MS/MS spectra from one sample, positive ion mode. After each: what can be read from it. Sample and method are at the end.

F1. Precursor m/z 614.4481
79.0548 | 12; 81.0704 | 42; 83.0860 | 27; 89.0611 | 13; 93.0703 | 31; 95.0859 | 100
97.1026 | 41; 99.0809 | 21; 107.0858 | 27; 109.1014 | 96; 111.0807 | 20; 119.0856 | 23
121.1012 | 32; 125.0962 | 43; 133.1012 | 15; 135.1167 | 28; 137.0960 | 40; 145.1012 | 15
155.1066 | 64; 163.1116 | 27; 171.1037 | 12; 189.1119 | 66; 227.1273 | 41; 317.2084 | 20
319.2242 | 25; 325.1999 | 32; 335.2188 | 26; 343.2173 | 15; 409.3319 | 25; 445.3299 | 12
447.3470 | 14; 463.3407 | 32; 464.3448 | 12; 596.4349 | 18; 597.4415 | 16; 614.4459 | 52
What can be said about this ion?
By mass alone: 145.1012 C11H13+, 135.1167 C10H15+, 119.0856 C9H11+, 111.0807 C7H11O+, 109.1014 C8H13+, 107.0858 C8H11+, 99.0809 C6H11O+, 95.0859 C7H11+, 93.0703 C7H9+, 83.0860 C6H11+, 81.0704 C6H9+, 79.0548 C6H7+. RT = 5.9 min

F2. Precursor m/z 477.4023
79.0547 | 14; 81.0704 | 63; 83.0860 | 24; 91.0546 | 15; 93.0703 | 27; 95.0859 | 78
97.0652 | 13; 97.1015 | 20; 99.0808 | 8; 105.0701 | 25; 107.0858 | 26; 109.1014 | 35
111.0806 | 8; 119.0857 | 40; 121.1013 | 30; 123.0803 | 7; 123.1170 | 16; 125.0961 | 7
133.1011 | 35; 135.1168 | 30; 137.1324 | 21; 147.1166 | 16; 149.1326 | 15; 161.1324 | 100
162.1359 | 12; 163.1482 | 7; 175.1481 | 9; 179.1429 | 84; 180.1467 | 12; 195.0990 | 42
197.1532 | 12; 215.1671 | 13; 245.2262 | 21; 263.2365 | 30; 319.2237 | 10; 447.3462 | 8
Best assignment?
By mass alone: 163.1482 C12H19+, 161.1324 C12H17+, 149.1326 C11H17+, 147.1166 C11H15+, 137.1324 C10H17+, 135.1168 C10H15+, 123.1170 C9H15+, 123.0803 C8H11O+, 119.0857 C9H11+, 111.0806 C7H11O+, 109.1014 C8H13+, 107.0858 C8H11+, 105.0701 C8H9+, 99.0808 C6H11O+, 97.1015 C7H13+, 97.0652 C6H9O+, 95.0859 C7H11+, 93.0703 C7H9+, 91.0546 C7H7+, 83.0860 C6H11+, 81.0704 C6H9+, 79.0547 C6H7+. RT = 5.8 min

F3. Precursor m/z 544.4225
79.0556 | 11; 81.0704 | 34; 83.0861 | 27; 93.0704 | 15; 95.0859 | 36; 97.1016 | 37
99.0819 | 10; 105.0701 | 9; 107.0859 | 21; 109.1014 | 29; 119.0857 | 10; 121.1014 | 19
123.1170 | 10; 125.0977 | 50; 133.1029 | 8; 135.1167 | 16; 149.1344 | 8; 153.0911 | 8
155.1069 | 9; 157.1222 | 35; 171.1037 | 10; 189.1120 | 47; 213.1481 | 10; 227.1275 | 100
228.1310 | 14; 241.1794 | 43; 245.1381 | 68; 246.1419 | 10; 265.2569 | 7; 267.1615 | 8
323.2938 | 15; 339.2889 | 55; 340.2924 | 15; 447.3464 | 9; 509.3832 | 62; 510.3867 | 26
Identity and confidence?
Ion formula probably C30H58NO7+. RT = 5.8 min.
Annotated peaks: 81.0704 = C6H9+; 83.0861 = C6H11+; 93.0704 = C7H9+; 95.0859 = C7H11+; 97.1016 = C7H13+; 105.0701 = C8H9+; 107.0859 = C8H11+; 109.1014 = C8H13+; 119.0857 = C9H11+; 123.1170 = C9H15+; 135.1167 = C10H15+; 153.0911 = C9H13O2+; 155.1069 = C9H15O2+; 157.1222 = C9H17O2+; 189.1120 = C9H17O4+; 213.1481 = C12H21O3+; 227.1275 = C12H19O4+; 241.1794 = C14H25O3+; 245.1381 = C12H21O5+; 323.2938 = C21H39O2+; 339.2889 = C21H39O3+; 447.3464 = C28H47O4+ loss of C2H11NO3; 509.3832 = C30H53O6+ loss of H2O + NH3

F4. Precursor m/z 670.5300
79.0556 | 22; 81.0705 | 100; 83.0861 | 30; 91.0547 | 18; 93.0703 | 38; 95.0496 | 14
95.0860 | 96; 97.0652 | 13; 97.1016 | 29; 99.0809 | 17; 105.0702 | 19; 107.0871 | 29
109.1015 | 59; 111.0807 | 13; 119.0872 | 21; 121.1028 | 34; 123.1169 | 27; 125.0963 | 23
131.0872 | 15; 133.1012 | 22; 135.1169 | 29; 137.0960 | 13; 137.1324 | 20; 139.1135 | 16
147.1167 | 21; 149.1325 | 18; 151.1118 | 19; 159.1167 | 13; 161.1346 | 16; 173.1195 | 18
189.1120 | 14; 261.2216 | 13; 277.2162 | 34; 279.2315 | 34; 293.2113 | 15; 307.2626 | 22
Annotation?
By mass alone: 159.1167 C12H15+, 151.1118 C10H15O+, 149.1325 C11H17+, 147.1167 C11H15+, 137.1324 C10H17+, 137.0960 C9H13O+, 135.1169 C10H15+, 123.1169 C9H15+, 111.0807 C7H11O+, 109.1015 C8H13+, 105.0702 C8H9+, 99.0809 C6H11O+, 97.1016 C7H13+, 97.0652 C6H9O+, 95.0860 C7H11+, 95.0496 C6H7O+, 93.0703 C7H9+, 91.0547 C7H7+, 83.0861 C6H11+, 81.0705 C6H9+. RT = 5.8 min

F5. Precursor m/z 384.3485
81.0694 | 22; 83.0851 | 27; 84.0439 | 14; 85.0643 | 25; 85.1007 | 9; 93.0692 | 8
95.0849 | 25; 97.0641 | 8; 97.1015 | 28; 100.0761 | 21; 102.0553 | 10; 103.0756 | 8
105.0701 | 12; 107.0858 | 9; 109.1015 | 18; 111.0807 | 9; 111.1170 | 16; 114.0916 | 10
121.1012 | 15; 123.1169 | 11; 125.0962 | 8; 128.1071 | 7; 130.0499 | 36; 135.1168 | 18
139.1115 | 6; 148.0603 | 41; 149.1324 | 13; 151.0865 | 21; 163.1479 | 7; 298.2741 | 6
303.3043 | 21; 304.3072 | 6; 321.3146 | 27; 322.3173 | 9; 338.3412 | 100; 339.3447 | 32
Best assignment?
Ion formula probably C23H46NO3+. Estimated probability 0.83. RT = 5.8 min.
Annotated peaks: 81.0694 = C6H9+; 83.0851 = C6H11+; 84.0439 = C4H6NO+; 85.0643 = C5H9O+; 85.1007 = C6H13+; 93.0692 = C7H9+; 95.0849 = C7H11+; 97.0641 = C6H9O+; 97.1015 = C7H13+; 100.0761 = C5H10NO+; 102.0553 = C4H8NO2+; 103.0756 = C5H11O2+; 105.0701 = C8H9+; 107.0858 = C8H11+; 109.1015 = C8H13+; 111.0807 = C7H11O+; 111.1170 = C8H15+; 114.0916 = C6H12NO+; 123.1169 = C9H15+; 128.1071 = C7H14NO+; 130.0499 = C5H8NO3+; 135.1168 = C10H15+; 139.1115 = C9H15O+; 149.1324 = C11H17+; 163.1479 = C12H19+; 298.2741 = C18H36NO2+ loss of C5H10O; 303.3043 = C22H39+ loss of CH7NO3; 321.3146 = C22H41O+ loss of CH5NO2; 338.3412 = C22H44NO+ loss of CH2O2

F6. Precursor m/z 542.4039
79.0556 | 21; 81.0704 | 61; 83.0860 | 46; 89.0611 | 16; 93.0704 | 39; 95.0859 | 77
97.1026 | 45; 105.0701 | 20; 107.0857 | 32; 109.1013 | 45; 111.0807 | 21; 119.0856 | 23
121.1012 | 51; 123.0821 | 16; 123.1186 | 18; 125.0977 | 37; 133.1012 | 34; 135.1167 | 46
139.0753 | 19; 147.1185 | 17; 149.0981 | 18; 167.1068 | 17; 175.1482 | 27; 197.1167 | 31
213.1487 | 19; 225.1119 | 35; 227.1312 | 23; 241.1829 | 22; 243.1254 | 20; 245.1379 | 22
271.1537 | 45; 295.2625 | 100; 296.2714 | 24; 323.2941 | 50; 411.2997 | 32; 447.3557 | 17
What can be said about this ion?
Ion formula probably C30H56NO7+. This spectrum alone may not be enough to confirm it. Estimated probability 0.59. RT = 5.9 min.
Annotated peaks: 81.0704 = C6H9+; 83.0860 = C6H11+; 93.0704 = C7H9+; 95.0859 = C7H11+; 105.0701 = C8H9+; 107.0857 = C8H11+; 109.1013 = C8H13+; 111.0807 = C7H11O+; 119.0856 = C9H11+; 135.1167 = C10H15+; 139.0753 = C8H11O2+; 167.1068 = C10H15O2+; 175.1482 = C13H19+; 197.1167 = C11H17O3+; 213.1487 = C12H21O3+; 225.1119 = C12H17O4+; 227.1312 = C15H17NO+•; 241.1829 = C17H23N+•; 243.1254 = C15H17NO2+•; 245.1379 = C12H21O5+; 271.1537 = C14H23O5+; 295.2625 = C19H35O2+; 323.2941 = C21H39O2+; 411.2997 = C23H41NO5+•

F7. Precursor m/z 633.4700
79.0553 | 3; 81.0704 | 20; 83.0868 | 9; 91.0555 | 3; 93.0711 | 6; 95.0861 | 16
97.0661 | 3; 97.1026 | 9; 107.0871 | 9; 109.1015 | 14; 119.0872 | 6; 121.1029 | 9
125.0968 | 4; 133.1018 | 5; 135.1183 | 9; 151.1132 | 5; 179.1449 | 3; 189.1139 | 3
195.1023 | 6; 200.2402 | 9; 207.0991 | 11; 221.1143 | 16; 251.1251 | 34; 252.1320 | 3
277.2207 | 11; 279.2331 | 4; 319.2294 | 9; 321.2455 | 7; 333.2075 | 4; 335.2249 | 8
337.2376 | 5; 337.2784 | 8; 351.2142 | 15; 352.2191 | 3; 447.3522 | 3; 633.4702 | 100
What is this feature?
Ion formula probably C36H66NaO7+. Estimated probability 0.60. RT = 5.9 min.
Annotated peaks: 79.0553 = C6H7+; 81.0704 = C6H9+; 95.0861 = C7H11+; 109.1015 = C8H13+; 195.1023 = C11H15O3+; 207.0991 = C10H16NaO3+; 221.1143 = C11H18NaO3+; 251.1251 = C12H20NaO4+; 279.2331 = C18H31O2+; 333.2075 = C20H29O4+; 337.2376 = C20H33O4+; 351.2142 = C18H32NaO5+; 633.4702 = precursor

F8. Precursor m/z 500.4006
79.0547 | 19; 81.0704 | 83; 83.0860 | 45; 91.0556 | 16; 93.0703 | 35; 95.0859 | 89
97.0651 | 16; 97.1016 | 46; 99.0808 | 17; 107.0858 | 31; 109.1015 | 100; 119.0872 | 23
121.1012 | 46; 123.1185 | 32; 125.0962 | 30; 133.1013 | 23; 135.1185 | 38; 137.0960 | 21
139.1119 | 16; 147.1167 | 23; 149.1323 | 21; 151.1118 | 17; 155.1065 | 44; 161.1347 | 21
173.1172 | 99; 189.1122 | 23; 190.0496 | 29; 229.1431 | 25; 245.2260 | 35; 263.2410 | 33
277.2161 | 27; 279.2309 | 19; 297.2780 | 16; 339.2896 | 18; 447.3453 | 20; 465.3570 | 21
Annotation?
By mass alone: 151.1118 C10H15O+, 149.1323 C11H17+, 147.1167 C11H15+, 139.1119 C9H15O+, 137.0960 C9H13O+, 109.1015 C8H13+, 107.0858 C8H11+, 99.0808 C6H11O+, 97.1016 C7H13+, 97.0651 C6H9O+, 95.0859 C7H11+, 93.0703 C7H9+, 83.0860 C6H11+, 81.0704 C6H9+, 79.0547 C6H7+. RT = 5.8 min

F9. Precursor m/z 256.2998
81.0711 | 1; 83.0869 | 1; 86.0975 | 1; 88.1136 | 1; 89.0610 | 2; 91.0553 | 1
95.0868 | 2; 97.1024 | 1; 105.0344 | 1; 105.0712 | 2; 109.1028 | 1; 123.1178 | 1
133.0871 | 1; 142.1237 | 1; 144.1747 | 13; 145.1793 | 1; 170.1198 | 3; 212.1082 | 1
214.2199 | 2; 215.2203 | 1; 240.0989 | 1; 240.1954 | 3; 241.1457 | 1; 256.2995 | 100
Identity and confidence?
Ion formula probably C17H38N+. RT = 5.9 min

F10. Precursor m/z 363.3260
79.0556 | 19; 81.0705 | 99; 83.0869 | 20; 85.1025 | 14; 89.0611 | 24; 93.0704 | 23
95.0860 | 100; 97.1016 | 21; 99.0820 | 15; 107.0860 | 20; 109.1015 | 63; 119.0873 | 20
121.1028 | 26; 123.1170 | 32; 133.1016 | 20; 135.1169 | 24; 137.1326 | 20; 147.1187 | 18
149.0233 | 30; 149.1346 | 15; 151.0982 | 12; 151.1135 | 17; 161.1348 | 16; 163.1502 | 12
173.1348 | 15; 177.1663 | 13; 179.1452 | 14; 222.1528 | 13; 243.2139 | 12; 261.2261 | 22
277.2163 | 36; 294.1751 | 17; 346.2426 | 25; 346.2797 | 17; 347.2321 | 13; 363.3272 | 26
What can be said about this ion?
Ion C24H43O2+, likely [M+H]+ of C24H42O2; structure open. RT = 5.9 min

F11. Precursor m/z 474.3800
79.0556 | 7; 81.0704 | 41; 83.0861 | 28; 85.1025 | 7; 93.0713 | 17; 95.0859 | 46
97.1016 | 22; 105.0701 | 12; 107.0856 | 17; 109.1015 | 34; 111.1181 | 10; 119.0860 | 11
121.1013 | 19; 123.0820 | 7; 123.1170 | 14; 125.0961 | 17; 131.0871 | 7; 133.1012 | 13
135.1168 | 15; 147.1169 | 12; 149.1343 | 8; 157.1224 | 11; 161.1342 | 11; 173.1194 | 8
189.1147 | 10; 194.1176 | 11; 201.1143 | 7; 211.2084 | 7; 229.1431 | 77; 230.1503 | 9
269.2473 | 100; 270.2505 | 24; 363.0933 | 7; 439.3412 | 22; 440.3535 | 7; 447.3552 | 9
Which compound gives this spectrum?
By mass alone: 157.1224 C9H17O2+, 147.1169 C11H15+, 135.1168 C10H15+, 123.1170 C9H15+, 119.0860 C9H11+, 109.1015 C8H13+, 107.0856 C8H11+, 105.0701 C8H9+, 97.1016 C7H13+, 95.0859 C7H11+, 83.0861 C6H11+, 81.0704 C6H9+. Tentative formulas, best first: C26H52NO6+, score 0.49. RT = 5.9 min

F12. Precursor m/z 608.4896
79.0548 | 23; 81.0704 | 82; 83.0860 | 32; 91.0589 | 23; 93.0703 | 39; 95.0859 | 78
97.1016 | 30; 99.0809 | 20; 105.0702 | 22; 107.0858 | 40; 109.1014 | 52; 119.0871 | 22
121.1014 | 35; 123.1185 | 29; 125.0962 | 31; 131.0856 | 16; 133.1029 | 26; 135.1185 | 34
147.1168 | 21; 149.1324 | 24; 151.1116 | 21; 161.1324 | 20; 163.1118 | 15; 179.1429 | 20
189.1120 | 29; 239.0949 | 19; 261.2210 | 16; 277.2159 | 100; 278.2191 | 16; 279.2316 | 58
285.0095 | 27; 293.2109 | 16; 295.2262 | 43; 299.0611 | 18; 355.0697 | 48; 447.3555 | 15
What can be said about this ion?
Ion formula probably C36H66NO6+. RT = 5.9 min.
Annotated peaks: 79.0548 = C6H7+; 81.0704 = C6H9+; 83.0860 = C6H11+; 93.0703 = C7H9+; 95.0859 = C7H11+; 97.1016 = C7H13+; 99.0809 = C6H11O+; 105.0702 = C8H9+; 107.0858 = C8H11+; 109.1014 = C8H13+; 131.0856 = C10H11+; 147.1168 = C11H15+; 149.1324 = C11H17+; 151.1116 = C10H15O+; 161.1324 = C12H17+; 163.1118 = C11H15O+; 179.1429 = C12H19O+; 189.1120 = C9H17O4+; 261.2210 = C18H29O+; 277.2159 = C18H29O2+; 279.2316 = C18H31O2+; 293.2109 = C18H29O3+; 295.2262 = C18H31O3+

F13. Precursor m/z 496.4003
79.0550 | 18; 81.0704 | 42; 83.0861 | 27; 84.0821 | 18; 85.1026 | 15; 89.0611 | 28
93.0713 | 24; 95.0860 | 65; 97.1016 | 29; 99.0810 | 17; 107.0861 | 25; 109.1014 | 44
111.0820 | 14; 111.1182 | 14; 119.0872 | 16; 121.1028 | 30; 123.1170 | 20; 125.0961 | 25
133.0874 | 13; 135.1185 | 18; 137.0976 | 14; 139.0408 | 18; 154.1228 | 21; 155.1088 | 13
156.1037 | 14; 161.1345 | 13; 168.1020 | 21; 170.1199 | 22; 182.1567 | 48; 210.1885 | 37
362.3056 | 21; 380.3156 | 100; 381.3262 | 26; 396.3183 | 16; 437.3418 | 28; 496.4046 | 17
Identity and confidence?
Ion formula probably C29H54NO5+. RT = 5.9 min

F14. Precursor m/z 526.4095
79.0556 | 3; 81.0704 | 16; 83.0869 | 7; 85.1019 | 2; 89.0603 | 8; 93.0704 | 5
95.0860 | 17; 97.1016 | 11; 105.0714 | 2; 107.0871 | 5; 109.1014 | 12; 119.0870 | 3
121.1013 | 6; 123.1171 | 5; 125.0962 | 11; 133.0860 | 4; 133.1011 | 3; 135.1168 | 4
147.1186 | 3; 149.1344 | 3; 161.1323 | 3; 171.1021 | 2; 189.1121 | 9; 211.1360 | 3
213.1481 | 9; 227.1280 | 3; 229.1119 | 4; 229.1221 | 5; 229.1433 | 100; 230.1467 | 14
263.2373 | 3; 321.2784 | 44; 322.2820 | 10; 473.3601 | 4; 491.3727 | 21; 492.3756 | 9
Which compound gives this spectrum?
Ion formula probably C30H56NO6+. This ion alone may not settle the call. Estimated probability 0.77. RT = 5.9 min.
Annotated peaks: 81.0704 = C6H9+; 93.0704 = C7H9+; 95.0860 = C7H11+; 97.1016 = C7H13+; 109.1014 = C8H13+; 123.1171 = C9H15+; 189.1121 = C9H17O4+; 213.1481 = C12H21O3+; 229.1221 = C15H17O2+; 229.1433 = C12H21O4+; 321.2784 = C21H37O2+; 491.3727 = C30H51O5+ loss of H2O + NH3

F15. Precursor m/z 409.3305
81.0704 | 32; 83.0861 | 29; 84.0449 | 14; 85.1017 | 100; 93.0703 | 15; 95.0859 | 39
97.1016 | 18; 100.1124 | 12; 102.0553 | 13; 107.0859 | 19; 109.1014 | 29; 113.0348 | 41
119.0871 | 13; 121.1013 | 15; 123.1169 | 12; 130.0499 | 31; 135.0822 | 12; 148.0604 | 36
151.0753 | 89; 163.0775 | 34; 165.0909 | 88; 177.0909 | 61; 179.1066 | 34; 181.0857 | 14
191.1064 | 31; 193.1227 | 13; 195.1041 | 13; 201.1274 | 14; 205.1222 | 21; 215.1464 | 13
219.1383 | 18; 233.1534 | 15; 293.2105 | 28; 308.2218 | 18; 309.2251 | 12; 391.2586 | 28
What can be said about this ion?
Ion C25H45O4+, likely [M+H]+ of C25H44O4; structure open. Estimated probability 0.75. RT = 5.8 min.
Annotated peaks: 81.0704 = C6H9+; 83.0861 = C6H11+; 85.1017 = C6H13+; 93.0703 = C7H9+; 95.0859 = C7H11+; 97.1016 = C7H13+; 107.0859 = C8H11+; 109.1014 = C8H13+; 123.1169 = C9H15+; 151.0753 = C9H11O2+; 165.0909 = C10H13O2+; 177.0909 = C11H13O2+; 179.1066 = C11H15O2+; 181.0857 = C10H13O3+; 191.1064 = C12H15O2+; 193.1227 = C12H17O2+; 201.1274 = C14H17O+; 205.1222 = C13H17O2+; 219.1383 = C14H19O2+; 293.2105 = C18H29O3+

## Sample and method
Species named by the depositors: Homo sapiens
MS platform: Q Exactive
Preparation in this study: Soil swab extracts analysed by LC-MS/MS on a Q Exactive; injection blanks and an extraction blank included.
Sample: material: soil beneath corpse left hip; treatment: corpse decomposition; health: post rupture; time: 14 days since placement; setting: pine forest
Study: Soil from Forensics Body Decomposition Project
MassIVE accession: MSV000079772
